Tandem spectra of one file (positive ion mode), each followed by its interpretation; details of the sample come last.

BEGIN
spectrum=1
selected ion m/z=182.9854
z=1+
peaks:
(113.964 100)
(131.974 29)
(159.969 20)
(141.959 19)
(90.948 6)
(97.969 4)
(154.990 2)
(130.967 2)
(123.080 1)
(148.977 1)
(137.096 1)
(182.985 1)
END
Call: Reads as inorganic or metal-containing ion. Retention 156 s.

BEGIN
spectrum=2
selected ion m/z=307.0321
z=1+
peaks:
(265.021 100) <C10H9N4OS2+ (C2H2O lost)>
(247.995 64) <C10H6N3OS2+ (C2H5NO lost)>
(235.995 18) <C9H6N3OS2+ (C3H5NO lost)>
(307.032 13) <C12H11N4O2S2+ precursor>
(220.000 5) <C9H6N3S2+ (C3H5NO2 lost)>
(193.984 1)
END
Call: Ion formula probably C12H11N4O2S2+. Retention 175 s.

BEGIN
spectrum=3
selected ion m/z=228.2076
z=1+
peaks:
(126.091 100) <C7H12NO+>
(156.138 67) <C9H18NO+ (C3H8N2 lost)>
(183.149 57) <C10H19N2O+ (C2H7N lost)>
(126.055 56)
(83.086 38) <C6H11+>
(163.941 29)
(98.060 27) <C5H8NO+>
(85.065 17) <C5H9O+>
(144.065 15)
(170.089 15)
(112.084 10)
(181.950 10)
(196.105 9)
(128.951 8)
(186.956 8)
(146.962 7)
(163.965 7)
(95.085 6) <C7H11+>
(105.922 6)
(135.945 6)
END
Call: Ion formula probably C12H26N3O+. A better scan would help confirm this. Retention 179 s.

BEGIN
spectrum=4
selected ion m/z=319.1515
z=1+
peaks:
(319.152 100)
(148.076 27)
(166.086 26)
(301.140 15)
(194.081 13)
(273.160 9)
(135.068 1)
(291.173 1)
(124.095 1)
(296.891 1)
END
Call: Ion formula probably C16H24NaO5+. This ion alone may not settle the call. Retention 184 s.

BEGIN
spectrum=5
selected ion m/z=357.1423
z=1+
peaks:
(325.116 100) <C16H18N2NaO4+ (CH4O lost)>
(357.142 44) <C17H22N2NaO5+ precursor>
(281.126 36) <C15H18N2NaO2+ (C2H4O3 lost)>
(90.977 6)
(288.922 4)
(299.139 4)
(281.155 3)
(133.884 3)
(220.934 2)
(87.008 2)
END
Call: Ion formula probably C17H22N2NaO5+. Retention 185 s.

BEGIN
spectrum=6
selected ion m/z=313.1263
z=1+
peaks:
(313.126 100) <C13H22NaO7+ precursor>
(209.079 37) <C9H14NaO4+>
(213.074 20) <C8H14NaO5+>
(248.900 15)
(84.960 7)
(285.099 6)
(266.912 5)
(238.916 5)
(192.910 4)
(206.017 3)
(135.118 3)
END
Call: Ion C13H22NaO7+, likely [M+Na]+ of C13H22O7; structure open. A better scan would help confirm this. Retention 193 s.
Structure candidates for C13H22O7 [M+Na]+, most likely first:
COC(=O)CC(C)OC(=O)CC(C)OC(=O)CC(C)O, p=0.10
4-[3-(5-hydroxypentanoyloxy)butanoyloxy]butanoic acid, CC(CC(=O)OCCCC(=O)O)OC(=O)CCCCO, p=0.03
3-[3-(4-hydroxybutanoyloxy)pentanoyloxy]butanoic acid, CCC(CC(=O)OC(C)CC(=O)O)OC(=O)CCCO, p=0.03
not listed, p=0.84

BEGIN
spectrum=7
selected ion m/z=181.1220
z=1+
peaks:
(181.122 100) <C11H17O2+ precursor>
(135.117 21) <C10H15+ (CH2O2 lost)>
(163.112 18) <C11H15O+ (H2O lost)>
(140.068 10)
(107.085 10) <C8H11+ (C3H6O2 lost)>
(111.968 8)
(121.101 7) <C9H13+ (C2H4O2 lost)>
(95.086 7) <C7H11+ (C4H6O2 lost)>
(93.070 4) <C7H9+ (C4H8O2 lost)>
(145.101 4) <C11H13+ (2 H2O lost)>
(139.075 4) <C8H11O2+ (C3H6 lost)>
(123.081 4) <C8H11O+ (C3H6O lost)>
(125.059 3) <C7H9O2+ (C4H8 lost)>
(81.070 3) <C6H9+>
(129.979 2)
(139.963 2)
(119.086 2) <C9H11+ (C2H6O2 lost)>
(157.974 2)
(153.127 2) <C10H17O+ (CO lost)>
(79.055 1) <C6H7+>
(137.133 1) <C10H17+ (CO2 lost)>
(164.081 1)
(151.058 1)
(105.070 1)
(98.995 1)
(163.806 1)
(121.065 1)
(136.088 1)
END
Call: [M+H]+ of C11H16O2, probably Dihydroactinidiolide, CC1(C)CCCC2(C)OC(=O)C=C12. Retention 224 s.
Structure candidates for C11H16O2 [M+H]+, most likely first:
Dihydroactinidiolide, CC1(C)CCCC2(C)OC(=O)C=C12, p=0.82
not listed, p=0.18

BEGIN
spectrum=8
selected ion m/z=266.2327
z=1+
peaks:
(115.112 100) <C7H15O+>
(173.154 94) <C10H21O2+ (C3H11NO2 lost)>
(249.206 55) <C13H29O4+ (NH3 lost)>
(117.091 45) <C6H13O2+>
(97.101 8) <C7H13+>
(146.877 5)
(178.006 4)
(133.122 4) <C7H17O2+>
(103.044 4)
(178.198 4)
(101.097 4)
END
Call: [M+NH4]+ of C13H28O4, probably Tri(propylene glycol) butyl ether, CCCCOCC(C)OCC(C)OCC(C)O. Retention 229 s.
Structure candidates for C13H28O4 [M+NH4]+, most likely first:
Tri(propylene glycol) butyl ether, CCCCOCC(C)OCC(C)OCC(C)O, p=0.71
3-[3-(3-butoxypropoxy)propoxy]propan-1-ol, CCCCOCCCOCCCOCCCO, p=0.08
not listed, p=0.21

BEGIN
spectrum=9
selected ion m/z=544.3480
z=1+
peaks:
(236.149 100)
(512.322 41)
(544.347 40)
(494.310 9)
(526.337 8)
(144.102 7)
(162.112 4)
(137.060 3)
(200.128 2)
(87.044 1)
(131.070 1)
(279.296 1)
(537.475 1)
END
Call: Mass differences fit CH4O to 512.322. Candidate ion formulas, none certain: C28H50NO9+ 0.90. Top candidate: [M+H]+ of C28H49NO9. Under C28H50NO9+: peaks explained: 526.337 C28H48NO8+, 512.322 C27H46NO8+, 494.310 C27H44NO7+, 236.149 C10H22NO5+, 144.102 C7H14NO2+. Retention 230 s.

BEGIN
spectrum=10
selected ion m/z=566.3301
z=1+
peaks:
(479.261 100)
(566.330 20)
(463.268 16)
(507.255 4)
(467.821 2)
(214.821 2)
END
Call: Candidate ion formulas, none certain: C34H48NO4S+ 0.56. Under C34H48NO4S+: fragment formulas: 479.261 C30H39O3S+, 463.268 C30H39O2S+. Retention 230 s.

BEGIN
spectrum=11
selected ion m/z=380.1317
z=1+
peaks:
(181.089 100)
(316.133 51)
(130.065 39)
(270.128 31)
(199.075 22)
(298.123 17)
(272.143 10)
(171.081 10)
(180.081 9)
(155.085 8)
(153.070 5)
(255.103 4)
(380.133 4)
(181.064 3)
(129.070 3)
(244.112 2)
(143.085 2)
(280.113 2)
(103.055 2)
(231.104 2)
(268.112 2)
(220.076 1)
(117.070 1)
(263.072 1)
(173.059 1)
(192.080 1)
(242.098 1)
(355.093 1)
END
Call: Candidate ion formulas, none certain: C22H22NO3S+ 0.61. Top candidate: [M+H]+ of C22H21NO3S. Under C22H22NO3S+: fragments: 316.133 C21H18NO2+, 298.123 C21H16NO+, 272.143 C20H18N+, 270.128 C20H16N+, 199.075 C13H11O2+, 180.081 C13H10N+, 171.081 C12H11O+, 155.085 C12H11+, 153.070 C12H9+, 130.065 C9H8N+. Retention 234 s.

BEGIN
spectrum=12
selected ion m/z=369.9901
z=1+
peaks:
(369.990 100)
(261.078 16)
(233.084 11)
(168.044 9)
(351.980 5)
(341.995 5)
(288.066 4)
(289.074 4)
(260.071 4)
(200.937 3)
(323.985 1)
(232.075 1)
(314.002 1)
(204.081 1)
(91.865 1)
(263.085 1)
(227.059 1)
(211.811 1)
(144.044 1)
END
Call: Mass differences fit H2O to 351.980, CO to 341.995. Retention 245 s.

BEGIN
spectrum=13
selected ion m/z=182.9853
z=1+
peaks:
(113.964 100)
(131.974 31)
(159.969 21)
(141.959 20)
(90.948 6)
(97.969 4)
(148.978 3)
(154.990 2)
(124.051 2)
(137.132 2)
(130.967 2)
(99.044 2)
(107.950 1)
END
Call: Reads as inorganic or metal-containing ion. Retention 246 s.

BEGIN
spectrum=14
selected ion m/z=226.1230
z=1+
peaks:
(91.054 100) <C7H7+>
(226.122 16) <C15H16NO+ precursor>
(148.076 9) <C9H10NO+ (C6H6 lost)>
(181.101 9) <C14H13+ (CH3NO lost)>
(162.007 8)
(84.960 8)
(143.997 4)
(161.969 4)
(117.980 3)
(114.956 2)
(132.967 1)
(143.959 1)
(115.964 1)
END
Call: Ion formula probably C15H16NO+. A better scan would help confirm this. Retention 249 s.

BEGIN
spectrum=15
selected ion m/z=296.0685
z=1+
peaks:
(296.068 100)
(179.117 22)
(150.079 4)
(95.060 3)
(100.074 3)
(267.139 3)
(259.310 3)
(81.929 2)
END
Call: Composition C18H11NNaO2+; not identified further. This ion alone may not settle the call. Retention 251 s.

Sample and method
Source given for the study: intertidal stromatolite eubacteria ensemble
Instrument: Q Exactive
Preparation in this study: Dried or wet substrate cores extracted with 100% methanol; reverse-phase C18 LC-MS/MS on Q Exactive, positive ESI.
This injection: extract: methanol (100%); method: C18 reverse phase, positive ESI, Q Exactive; time: day 2; material: stromatolite substrate core; core depth: top; setting: Middle of pool
Title: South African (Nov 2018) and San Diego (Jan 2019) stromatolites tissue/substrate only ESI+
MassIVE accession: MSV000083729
